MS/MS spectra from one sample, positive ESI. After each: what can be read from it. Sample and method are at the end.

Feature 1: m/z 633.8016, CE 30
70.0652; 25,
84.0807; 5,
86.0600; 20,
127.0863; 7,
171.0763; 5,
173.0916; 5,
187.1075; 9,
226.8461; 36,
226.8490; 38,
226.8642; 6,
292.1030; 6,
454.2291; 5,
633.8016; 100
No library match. Formula: undetermined. Fragments with one fitting formula: 173.0916 C7H13N2O3+, 171.0763 C7H11N2O3+, 127.0863 C6H11N2O+, 86.0600 C4H8NO+, 84.0807 C5H10N+, 70.0652 C4H8N+.

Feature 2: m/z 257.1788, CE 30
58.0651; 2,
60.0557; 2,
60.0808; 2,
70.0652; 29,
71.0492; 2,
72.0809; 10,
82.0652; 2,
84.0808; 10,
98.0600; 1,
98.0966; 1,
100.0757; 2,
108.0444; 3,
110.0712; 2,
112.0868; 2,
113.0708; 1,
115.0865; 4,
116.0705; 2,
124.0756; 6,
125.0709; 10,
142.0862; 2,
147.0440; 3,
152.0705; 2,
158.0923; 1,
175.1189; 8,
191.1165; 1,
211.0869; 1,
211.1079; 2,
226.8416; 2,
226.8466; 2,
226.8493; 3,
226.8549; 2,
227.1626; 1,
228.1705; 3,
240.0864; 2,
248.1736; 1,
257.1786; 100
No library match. Formula: undetermined. Fragments with one fitting formula: 112.0868 C5H10N3+, 110.0712 C5H8N3+, 84.0808 C5H10N+, 82.0652 C5H8N+, 72.0809 C4H10N+, 70.0652 C4H8N+, 60.0808 C3H10N+, 58.0651 C3H8N+.

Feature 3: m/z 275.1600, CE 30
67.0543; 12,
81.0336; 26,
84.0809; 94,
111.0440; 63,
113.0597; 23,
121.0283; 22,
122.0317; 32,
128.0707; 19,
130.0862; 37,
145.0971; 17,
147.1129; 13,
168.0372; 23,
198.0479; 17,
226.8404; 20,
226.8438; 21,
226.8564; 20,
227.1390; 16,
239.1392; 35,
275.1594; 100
Likely formula C12H22N2O5 ([M+H]+, ion C12H23N2O5+).
Fragment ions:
  67.0543: C5H7+
  81.0336: C5H5O+ (loss of C7H18N2O4)
  84.0809: C5H10N+ (loss of C7H13NO5)
  111.0440: C6H7O2+ (loss of C6H16N2O3)
  113.0597: C6H9O2+ (loss of C6H14N2O3)
  121.0283: C7H5O2+ (loss of C5H18N2O3)
  128.0707: C6H10NO2+ (loss of C6H13NO3)
  130.0862: C6H12NO2+ (loss of C6H11NO3)
  145.0971: C6H13N2O2+ (loss of C6H10O3)
  147.1129: C6H15N2O2+ (loss of C6H8O3)
  227.1390: C11H19N2O3+ (loss of CH4O2)
  239.1392: C12H19N2O3+ (loss of 2 H2O)
  275.1594: C12H23N2O5+ precursor
Ranked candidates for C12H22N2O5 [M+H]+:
  6-amino-2-(5-carboxypentanoylamino)hexanoic acid, NCCCCC(NC(=O)CCCCC(=O)O)C(=O)O (in silico) (0.11)
  other (0.89)

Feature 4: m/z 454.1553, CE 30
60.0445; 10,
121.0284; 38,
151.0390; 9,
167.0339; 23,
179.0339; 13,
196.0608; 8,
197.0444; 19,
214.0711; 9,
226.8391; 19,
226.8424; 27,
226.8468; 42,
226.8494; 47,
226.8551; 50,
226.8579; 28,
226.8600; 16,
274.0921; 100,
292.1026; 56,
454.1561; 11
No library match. Formula: undetermined. Precursor loses C6H10O5 to 292.1026, C6H12O6 to 274.0921. Fragments with one fitting formula: 60.0445 C2H6NO+.

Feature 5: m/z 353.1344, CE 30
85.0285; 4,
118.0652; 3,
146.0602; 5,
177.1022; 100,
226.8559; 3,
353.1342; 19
Likely formula C16H20N2O7 ([M+H]+, ion C16H21N2O7+).
Fragment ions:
  85.0285: C4H5O2+
  146.0602: C9H8NO+
  177.1022: C10H13N2O+ (loss of C6H8O6)
  353.1342: C16H21N2O7+ precursor
Ranked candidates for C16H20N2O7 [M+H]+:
  O=C(O)C1OC(OC2=NN(c3ccccc3)CCC2)C(O)C(O)C1O (0.26)
  other (0.74)

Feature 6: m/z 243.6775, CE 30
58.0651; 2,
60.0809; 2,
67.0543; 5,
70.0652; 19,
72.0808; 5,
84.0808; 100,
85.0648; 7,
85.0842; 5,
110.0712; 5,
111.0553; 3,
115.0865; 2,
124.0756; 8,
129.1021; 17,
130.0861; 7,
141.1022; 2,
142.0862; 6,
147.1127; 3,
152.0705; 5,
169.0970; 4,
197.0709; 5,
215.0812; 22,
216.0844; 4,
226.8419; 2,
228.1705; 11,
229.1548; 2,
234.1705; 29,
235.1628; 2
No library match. Formula: undetermined.

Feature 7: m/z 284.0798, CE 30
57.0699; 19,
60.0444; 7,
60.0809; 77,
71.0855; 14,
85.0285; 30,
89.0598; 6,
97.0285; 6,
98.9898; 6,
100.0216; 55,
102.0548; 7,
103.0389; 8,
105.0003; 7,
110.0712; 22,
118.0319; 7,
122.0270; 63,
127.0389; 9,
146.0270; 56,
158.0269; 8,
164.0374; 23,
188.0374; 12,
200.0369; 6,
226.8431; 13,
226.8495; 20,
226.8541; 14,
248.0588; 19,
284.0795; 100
Best ion formula, uncertain: C9H18NO7S+.
Fragment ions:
  57.0699: C4H9+
  60.0444: C2H6NO+
  60.0809: C3H10N+
  71.0855: C5H11+
  85.0285: C4H5O2+ (loss of C5H13NO5S)
  89.0598: C4H9O2+ (loss of C5H9NO5S)
  97.0285: C5H5O2+ (loss of C4H13NO5S)
  98.9898: C4H3OS+ (loss of C5H15NO6)
  100.0216: C4H6NS+ (loss of C5H12O7)
  102.0548: C4H8NO2+ (loss of C5H10O5S)
  103.0389: C4H7O3+ (loss of C5H11NO4S)
  105.0003: C3H5O2S+ (loss of C6H13NO5)
  118.0319: C4H8NOS+ (loss of C5H10O6)
  122.0270: C3H8NO2S+ (loss of C6H10O5)
  127.0389: C6H7O3+ (loss of C3H11NO4S)
  146.0270: C5H8NO2S+ (loss of C4H10O5)
  158.0269: C6H8NO2S+ (loss of C3H10O5)
  164.0374: C5H10NO3S+ (loss of C4H8O4)
  188.0374: C7H10NO3S+ (loss of C2H8O4)
  200.0369: C8H10NO3S+ (loss of CH8O4)
  248.0588: C9H14NO5S+ (loss of 2 H2O)
  284.0795: C9H18NO7S+ precursor

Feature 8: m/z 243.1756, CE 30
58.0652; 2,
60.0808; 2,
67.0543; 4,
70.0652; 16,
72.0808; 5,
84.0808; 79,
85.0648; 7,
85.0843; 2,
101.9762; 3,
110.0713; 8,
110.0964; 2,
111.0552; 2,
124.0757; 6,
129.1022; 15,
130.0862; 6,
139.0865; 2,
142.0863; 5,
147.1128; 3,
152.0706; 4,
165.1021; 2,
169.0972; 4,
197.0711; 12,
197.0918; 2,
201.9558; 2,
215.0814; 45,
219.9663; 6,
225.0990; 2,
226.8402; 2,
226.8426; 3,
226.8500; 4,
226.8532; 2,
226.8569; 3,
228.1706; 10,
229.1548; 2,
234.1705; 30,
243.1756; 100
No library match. Formula: undetermined. Fragments with one fitting formula: 85.0648 C5H9O+, 67.0543 C5H7+.
